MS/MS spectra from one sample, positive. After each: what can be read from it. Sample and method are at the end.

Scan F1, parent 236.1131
- '78.011','25'
- '101.060','43' "C5H9O2+"
- '102.055','61'
- '102.063','41'
- '117.055','31'
- '140.143','33'
- '159.065','999' "C7H11O4+ (loss of C2H7NO2)"
- '176.120','145'
- '200.165','178'
-> Tentatively triacetin, CC(=O)OCC(COC(C)=O)OC(C)=O or a related isomer (C9H14O6, [M+NH4]+). RT = 300 s.
Ranked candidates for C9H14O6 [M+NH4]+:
- triacetin, CC(=O)OCC(COC(C)=O)OC(C)=O (43%)
- none of these (57%)

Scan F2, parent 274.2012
- '84.045','41' "C4H6NO+"
- '91.054','35' "C7H7+"
- '93.070','20'
- '95.049','120' "C6H7O+"
- '95.086','23'
- '97.065','19'
- '101.059','21'
- '102.055','244' "C4H8NO2+"
- '109.101','24'
- '111.080','19'
- '113.059','16'
- '116.071','438' "C5H10NO2+"
- '117.070','16'
- '119.085','83' "C9H11+"
- '121.065','81' "C8H9O+"
- '133.101','37' "C10H13+"
- '137.097','78' "C9H13O+"
- '142.159','37' "C9H20N+"
- '143.086','26'
- '155.106','26'
- '161.097','83' "C11H13O+"
- '162.076','97' "C6H12NO4+"
- '165.091','16'
- '165.855','18'
- '179.107','133' "C11H15O2+ (loss of C3H13NO2)"
- '181.086','19'
- '193.123','38' "C12H17O2+ (loss of C2H11NO2)"
- '197.117','434' "C11H17O3+ (loss of C3H11NO)"
- '214.180','732' "C12H24NO2+ (loss of C2H4O2)"
- '221.118','23'
- '229.164','18'
- '230.146','34'
- '239.128','58'
- '256.226','28'
- '257.137','34'
- '274.201','999' "precursor"
-> Likely formula C14H27NO4 ([M+H]+, ion C14H28NO4+). RT = 320 s.
Ranked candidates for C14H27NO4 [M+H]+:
- CCCCCC(CC)NC(C(=O)O)C(C)OC(C)=O (13%)
- 3-[2-carboxyethyl(octyl)amino]propanoic acid, CCCCCCCCN(CCC(=O)O)CCC(=O)O (8%)
- CCCCCC(CC)NC(CCCC(=O)O)C(=O)O (6%)
- 3-[2-carboxyethyl(2-ethylhexyl)amino]propanoic acid, CCCCC(CC)CN(CCC(=O)O)CCC(=O)O (4%)
- none of these (69%)

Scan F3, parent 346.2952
- '80.948','67'
- '88.076','38' "C4H10NO+"
- '90.977','33'
- '95.086','32' "C7H11+"
- '97.065','29' "C6H9O+"
- '106.086','101' "C4H12NO2+"
- '117.070','24' "C9H9+"
- '121.100','21'
- '135.080','19' "C9H11O+"
- '163.112','27' "C11H15O+"
- '164.924','19'
- '215.143','22'
- '220.934','21'
- '233.154','38'
- '251.165','54'
- '255.788','19'
- '269.176','37'
- '311.186','28'
- '328.285','117' "C19H38NO3+ (loss of H2O)"
- '346.295','999' "precursor"
-> Tentative composition C19H40NO4+. RT = 407 s

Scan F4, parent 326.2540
- '99.080','44' "C6H11O+"
- '101.096','27'
- '115.075','359' "C6H11O2+"
- '117.091','999' "C6H13O2+"
- '175.133','321' "C9H19O3+"
- '193.144','90' "C9H21O4+"
- '233.175','57' "C12H25O4+ (loss of C3H11NO2)"
- '251.186','33'
- '309.227','572' "C15H33O6+ (loss of NH3)"
-> Tentatively PPG (5), CC(O)COC(C)COC(C)COC(C)COC(C)CO or a related isomer (C15H32O6, [M+NH4]+). RT = 316 s.
Ranked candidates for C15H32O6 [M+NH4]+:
- PPG (5), CC(O)COC(C)COC(C)COC(C)COC(C)CO (33%)
- OCCCOCCCOCCCOCCCOCCCO (22%)
- CC(O)COCC(C)OCC(C)OCC(C)OCC(C)O (in silico) (6%)
- CC(O)COC(C)COCC(C)OCC(C)OCC(C)O (4%)
- CC(O)COCC(C)OC(C)COCC(C)OC(C)CO (3%)
- none of these (32%)

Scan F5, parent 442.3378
- '99.081','38'
- '101.096','32'
- '115.075','90' "C6H11O2+"
- '117.091','999' "C6H13O2+"
- '175.133','448' "C9H19O3+"
- '233.175','147' "C12H25O4+"
- '251.185','73' "C12H27O5+"
- '291.217','24'
- '309.227','24'
- '425.311','169' "C21H45O8+ (loss of NH3)"
-> Likely PPG (7), CC(O)COC(C)COC(C)COC(C)COC(C)COC(C)COC(C)CO (C21H44O8, [M+NH4]+). RT = 410 s.
Ranked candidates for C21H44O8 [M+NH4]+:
- PPG (7), CC(O)COC(C)COC(C)COC(C)COC(C)COC(C)COC(C)CO (76%)
- CC(O)COCC(C)OCC(C)OCC(C)OCC(C)OCC(C)OCC(C)O (4%)
- none of these (20%)

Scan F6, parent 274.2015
- '84.045','34' "C4H6NO+"
- '85.029','62' "C4H5O2+"
- '91.054','16'
- '93.070','15'
- '95.049','80' "C6H7O+"
- '99.044','37' "C5H7O2+"
- '102.055','187' "C4H8NO2+"
- '109.101','17'
- '116.071','334' "C5H10NO2+"
- '119.086','57' "C9H11+"
- '121.065','45' "C8H9O+"
- '133.101','18'
- '137.096','41' "C9H13O+"
- '141.091','19'
- '142.159','121' "C9H20N+"
- '143.086','14'
- '161.096','52' "C11H13O+"
- '162.076','86' "C6H12NO4+"
- '165.091','19'
- '179.107','82' "C11H15O2+ (loss of C3H13NO2)"
- '181.086','17'
- '197.117','268' "C11H17O3+ (loss of C3H11NO)"
- '211.134','13'
- '212.165','28' "C12H22NO2+ (loss of C2H6O2)"
- '214.180','569' "C12H24NO2+ (loss of C2H4O2)"
- '221.117','14'
- '225.112','18'
- '239.128','29'
- '257.137','19'
- '274.202','999' "precursor"
-> Likely formula C14H27NO4 ([M+H]+, ion C14H28NO4+). RT = 314 s.
Ranked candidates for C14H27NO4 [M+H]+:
- CCCCCC(CC)NC(C(=O)O)C(C)OC(C)=O (13%)
- 3-[2-carboxyethyl(octyl)amino]propanoic acid, CCCCCCCCN(CCC(=O)O)CCC(=O)O (8%)
- CCCCCC(CC)NC(CCCC(=O)O)C(=O)O (6%)
- 3-[2-carboxyethyl(2-ethylhexyl)amino]propanoic acid, CCCCC(CC)CN(CCC(=O)O)CCC(=O)O (4%)
- none of these (69%)

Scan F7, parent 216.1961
- '104.071','128' "C4H10NO2+"
- '121.101','17'
- '123.080','19'
- '142.159','73' "C9H20N+ (loss of C3H6O2)"
- '156.175','575' "C10H22N+ (loss of C2H4O2)"
- '181.122','39'
- '199.096','17'
- '216.196','999' "precursor"
-> Likely formula C12H25NO2 ([M+H]+, ion C12H26NO2+). RT = 306 s

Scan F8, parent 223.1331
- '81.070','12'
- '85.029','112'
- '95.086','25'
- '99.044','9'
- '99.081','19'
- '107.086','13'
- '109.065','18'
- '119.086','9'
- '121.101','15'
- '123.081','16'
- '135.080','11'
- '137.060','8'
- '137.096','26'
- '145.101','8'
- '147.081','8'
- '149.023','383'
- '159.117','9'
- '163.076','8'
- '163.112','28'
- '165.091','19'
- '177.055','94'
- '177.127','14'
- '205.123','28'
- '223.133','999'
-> Likely formula C13H18O3 ([M+H]+, ion C13H19O3+). RT = 355 s

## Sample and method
Source given for the study: Ocean Environmental Samples
MS platform: Q Exactive
Study design: Environmental ocean samples from a plumes and blooms study were profiled by untargeted LC-MS on a Q Exactive. Domoic acid and related standards are included as reference compounds.
Method: Q Exactive LC-MS
Project: 220420 PlumesBlooms EnvMetabOrbi
